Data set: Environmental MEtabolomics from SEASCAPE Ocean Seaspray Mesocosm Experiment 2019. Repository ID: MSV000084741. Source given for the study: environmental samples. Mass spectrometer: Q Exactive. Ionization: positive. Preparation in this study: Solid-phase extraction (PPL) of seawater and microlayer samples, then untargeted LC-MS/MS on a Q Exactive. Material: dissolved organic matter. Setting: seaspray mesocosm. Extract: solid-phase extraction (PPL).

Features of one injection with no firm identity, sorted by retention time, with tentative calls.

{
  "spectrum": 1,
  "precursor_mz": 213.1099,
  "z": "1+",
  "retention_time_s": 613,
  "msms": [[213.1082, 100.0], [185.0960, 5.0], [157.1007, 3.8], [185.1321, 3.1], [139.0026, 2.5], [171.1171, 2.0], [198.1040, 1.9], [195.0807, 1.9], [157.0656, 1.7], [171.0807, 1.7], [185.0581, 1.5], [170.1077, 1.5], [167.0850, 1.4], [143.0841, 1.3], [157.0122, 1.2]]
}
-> The ion is C9H18NaO4+. This ion alone may not settle the call.

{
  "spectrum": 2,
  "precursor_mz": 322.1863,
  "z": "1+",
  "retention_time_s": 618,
  "msms": [[157.0494, 100.0, "C7H9O4+"], [263.9472, 21.1], [262.1433, 15.3], [304.1566, 15.0], [290.1006, 14.5], [262.1083, 13.0], [160.1117, 11.4, "C11H14N+"], [254.0741, 10.9], [276.1628, 10.9], [69.0694, 10.7, "C5H9+"], [149.0221, 9.5, "C8H5O3+"], [184.1322, 9.5, "C10H18NO2+"], [150.0261, 9.4]]
}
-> Likely formula C14H24O7 ([M+NH4]+, ion C14H28NO7+). This scan alone may not settle the call.
Possible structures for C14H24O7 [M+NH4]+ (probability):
CCCCOC(=O)CC(O)(CC(=O)OCC)C(=O)OCC, p=0.07
CCOC(=O)CC(O)(CC(=O)OC(C)(C)C)C(=O)OCC (in silico), p=0.06
triethyl 2-ethoxypropane-1,2,3-tricarboxylate, CCOC(=O)CC(CC(=O)OCC)(OCC)C(=O)OCC, p=0.03
something else, p=0.84

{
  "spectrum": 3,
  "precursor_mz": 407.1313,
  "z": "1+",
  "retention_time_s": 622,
  "msms": [[407.1306, 100.0, "C18H24NaO9+ precursor"], [349.1247, 55.0, "C16H22NaO7+ (C2H2O2 lost)"], [291.0469, 25.1, "C12H12NaO7+"], [349.0886, 12.7, "C15H18NaO8+ (C3H6O lost)"], [335.1093, 5.7, "C15H20NaO7+ (C3H4O2 lost)"], [343.1521, 3.0], [255.1384, 3.0, "C17H19O2+"], [157.1012, 2.8, "C12H13+"], [388.2028, 2.8], [241.1219, 2.7, "C16H17O2+"], [389.1580, 2.6], [315.1609, 2.5], [139.0732, 2.5, "C6H12NaO2+"], [187.1113, 2.5, "C13H15O+"], [307.1313, 2.4], [389.1980, 2.4], [301.1427, 2.3], [283.1333, 2.3]]
}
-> Best ion formula, uncertain: C18H24NaO9+. This scan alone may not settle the call.

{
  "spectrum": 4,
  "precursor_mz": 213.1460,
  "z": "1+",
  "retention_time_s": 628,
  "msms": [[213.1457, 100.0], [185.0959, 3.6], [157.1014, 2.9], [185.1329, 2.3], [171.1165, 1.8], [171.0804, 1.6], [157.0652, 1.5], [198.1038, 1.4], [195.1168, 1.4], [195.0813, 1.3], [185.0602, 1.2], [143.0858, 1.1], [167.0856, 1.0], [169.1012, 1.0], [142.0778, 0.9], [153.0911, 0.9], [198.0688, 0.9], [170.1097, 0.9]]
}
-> Low-mass fragments fit 153.0911 C9H13O2+.

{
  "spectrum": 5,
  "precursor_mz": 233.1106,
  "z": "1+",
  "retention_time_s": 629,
  "msms": [[233.1113, 100.0, "C13H17N2S+ precursor"], [151.0324, 63.6, "C7H7N2S+ (C6H10 lost)"], [149.0428, 2.2], [148.0394, 1.9], [205.0862, 1.8], [83.0854, 1.8]]
}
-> [M+H]+ of C13H16N2S; a weak lead is N-Cyclohexyl-1,3-benzothiazol-2-amine, c1ccc2sc(NC3CCCCC3)nc2c1 or something close to it. This scan alone may not settle the call.
Possible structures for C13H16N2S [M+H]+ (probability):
N-Cyclohexyl-1,3-benzothiazol-2-amine, c1ccc2sc(NC3CCCCC3)nc2c1, p=0.31
3-cyclohexyl-1H-benzimidazole-2-thione, S=c1[nH]c2ccccc2n1C1CCCCC1, p=0.03
something else, p=0.66

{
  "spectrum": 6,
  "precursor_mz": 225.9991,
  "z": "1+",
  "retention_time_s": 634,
  "msms": [[179.9937, 100.0, "C8H6NS2+ (CH2O2 lost)"], [207.9886, 74.0, "C9H6NOS2+ (H2O lost)"], [225.9993, 27.5, "C9H8NO2S2+ precursor"], [198.0043, 6.4, "C8H8NOS2+ (CO lost)"]]
}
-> [M+H]+ of C9H7NO2S2, probably 2-(1,3-benzothiazol-2-ylsulfanyl)acetic acid, O=C(O)CSc1nc2ccccc2s1. Class: Benzothiazoles.
Possible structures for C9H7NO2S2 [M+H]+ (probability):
2-(1,3-benzothiazol-2-ylsulfanyl)acetic acid, O=C(O)CSc1nc2ccccc2s1, p=0.79
something else, p=0.21

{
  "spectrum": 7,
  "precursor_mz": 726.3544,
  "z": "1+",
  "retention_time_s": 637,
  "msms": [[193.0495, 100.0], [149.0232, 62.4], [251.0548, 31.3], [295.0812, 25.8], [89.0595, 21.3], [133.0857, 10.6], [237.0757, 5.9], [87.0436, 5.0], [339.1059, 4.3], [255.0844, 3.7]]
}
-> Low-mass fragments fit 133.0857 C6H13O3+, 89.0595 C4H9O2+, 87.0436 C4H7O2+. Possible markers: 89.0595 (polyethylene glycol unit).

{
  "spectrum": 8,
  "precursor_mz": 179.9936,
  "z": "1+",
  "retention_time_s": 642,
  "msms": [[179.9937, 100.0, "C8H6NS2+ precursor"], [136.0216, 15.5, "C7H6NS+ (CS lost)"], [165.0699, 2.0], [104.0492, 1.1, "C7H6N+ (CS2 lost)"], [162.0373, 1.0], [134.0603, 0.9]]
}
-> Best ion formula, uncertain: C8H6NS2+. Possibly formed in the source.

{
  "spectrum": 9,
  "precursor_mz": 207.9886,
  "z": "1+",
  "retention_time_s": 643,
  "msms": [[179.9934, 100.0, "C8H6NS2+ (CO lost)"], [207.9883, 95.3, "C9H6NOS2+ precursor"], [198.0041, 5.9], [150.0267, 5.9], [190.0319, 4.1], [193.1006, 3.6], [149.0231, 2.4], [136.0215, 2.4]]
}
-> [M+H-H2O]+ of C9H7NO2S2, probably 2-(1,3-benzothiazol-2-ylsulfanyl)acetic acid, O=C(O)CSc1nc2ccccc2s1. Class: Benzothiazoles.
Possible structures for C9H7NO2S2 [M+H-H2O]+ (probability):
2-(1,3-benzothiazol-2-ylsulfanyl)acetic acid, O=C(O)CSc1nc2ccccc2s1, p=0.78
something else, p=0.22

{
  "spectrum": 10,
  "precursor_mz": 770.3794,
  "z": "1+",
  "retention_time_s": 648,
  "msms": [[193.0494, 100.0, "C10H9O4+"], [149.0232, 56.2, "C8H5O3+"], [251.0546, 27.8, "C12H11O6+"], [295.0805, 22.2, "C14H15O7+"], [89.0594, 19.1, "C4H9O2+"], [237.0754, 9.3, "C12H13O5+"], [133.0858, 9.3, "C6H13O3+"], [87.0439, 3.8], [339.1074, 3.5], [281.1024, 2.8]]
}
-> Best ion formula, uncertain: C34H60NO18+. This ion alone may not settle the call.

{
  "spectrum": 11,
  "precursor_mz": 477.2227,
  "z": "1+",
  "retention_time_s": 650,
  "msms": [[132.0443, 100.0, "C8H6NO+"], [150.0547, 36.8, "C8H8NO2+"], [81.0696, 26.7, "C6H9+"], [93.0543, 25.3, "C3H9O3+"], [477.2229, 24.4, "C24H33N2O8+ precursor"], [135.1017, 20.7, "C6H15O3+"], [99.0801, 20.0, "C6H11O+"], [117.0906, 18.9, "C6H13O2+"], [75.0440, 15.6, "C3H7O2+"], [106.0642, 8.9, "C7H8N+"], [95.0844, 7.1, "C7H11+"], [459.2042, 6.9], [225.1011, 6.5, "C14H13N2O+"], [441.2390, 6.3], [157.1002, 6.0, "C12H13+"], [57.0330, 5.9, "C3H5O+"], [369.1676, 5.9], [203.1052, 5.3]]
}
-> Best ion formula, uncertain: C24H33N2O8+. Class: Benzene and substituted derivatives.

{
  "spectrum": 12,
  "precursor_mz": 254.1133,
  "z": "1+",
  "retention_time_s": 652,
  "msms": [[208.0715, 100.0, "C9H10N3O3+ (C2H6O lost)"], [180.0403, 22.7, "C7H6N3O3+ (C4H10O lost)"], [254.1160, 5.6, "C11H16N3O4+ precursor"], [226.0819, 2.8]]
}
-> Likely formula C11H15N3O4 ([M+H]+, ion C11H16N3O4+).
Possible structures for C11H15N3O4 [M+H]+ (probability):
diethyl 2-[(1H-pyrazol-5-ylamino)methylidene]propanedioate, CCOC(=O)C(=CNc1ccn[nH]1)C(=O)OCC, p=0.06
diethyl 2,6-diaminopyridine-3,5-dicarboxylate, CCOC(=O)c1cc(C(=O)OCC)c(N)nc1N, p=0.05
something else, p=0.89

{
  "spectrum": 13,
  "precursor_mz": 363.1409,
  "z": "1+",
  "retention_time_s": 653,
  "msms": [[363.1419, 100.0, "C17H24NaO7+ precursor"], [299.1639, 7.0], [317.1745, 6.9], [345.1688, 6.8], [285.1474, 6.2], [327.1560, 5.7], [257.1533, 5.6], [281.1524, 4.8], [239.1423, 4.6], [229.1223, 4.6, "C15H17O2+"], [257.1165, 4.5, "C16H17O3+"], [271.1686, 4.0], [271.1318, 3.8, "C17H19O3+ (H5NaO4 lost)"], [303.1570, 3.6], [171.1161, 3.6, "C13H15+"], [149.0226, 3.6, "C8H5O3+"], [203.1064, 3.6, "C13H15O2+"], [243.1007, 3.5, "C15H15O3+"]]
}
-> Best ion formula, uncertain: C17H24NaO7+. This scan alone may not settle the call.

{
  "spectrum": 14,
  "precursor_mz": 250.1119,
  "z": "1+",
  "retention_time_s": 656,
  "msms": [[182.0495, 100.0, "C6H8N5S+ (piece *Nc1nc(SC)nc2nc[nH]c12)"], [250.1117, 22.2, "C11H16N5S+ precursor"], [194.0495, 12.1, "C7H8N5S+ (piece *CNc1nc(SC)nc2nc[nH]c12)"], [190.1224, 8.5], [69.0697, 4.3, "C5H9+ (piece *CC=C(C)C)"], [97.0646, 2.6]]
}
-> [M+H]+ of C11H15N5S, probably N-(3-methylbut-2-enyl)-2-methylsulfanyl-7H-purin-6-amine, CSc1nc(NCC=C(C)C)c2[nH]cnc2n1. Class: Imidazopyrimidines.
Possible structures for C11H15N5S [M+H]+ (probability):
N-(3-methylbut-2-enyl)-2-methylsulfanyl-7H-purin-6-amine, CSc1nc(NCC=C(C)C)c2[nH]cnc2n1, p=0.76
something else, p=0.24

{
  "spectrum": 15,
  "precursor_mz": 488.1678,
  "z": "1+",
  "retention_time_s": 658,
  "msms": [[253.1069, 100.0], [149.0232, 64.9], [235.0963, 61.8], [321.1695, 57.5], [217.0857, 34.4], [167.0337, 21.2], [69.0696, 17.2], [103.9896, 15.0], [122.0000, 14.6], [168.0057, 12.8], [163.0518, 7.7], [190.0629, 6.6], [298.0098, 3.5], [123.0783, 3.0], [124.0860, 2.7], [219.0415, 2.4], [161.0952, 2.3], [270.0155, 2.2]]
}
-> Low-mass fragments fit 69.0696 C5H9+. Ranked ion formulas (unconfirmed): C26H27NNaO7+ (score 0.39, explains 96%); C21H31NO10P+ (score 0.38, explains 94%); C23H31KNO8+ (score 0.10, explains 92%).
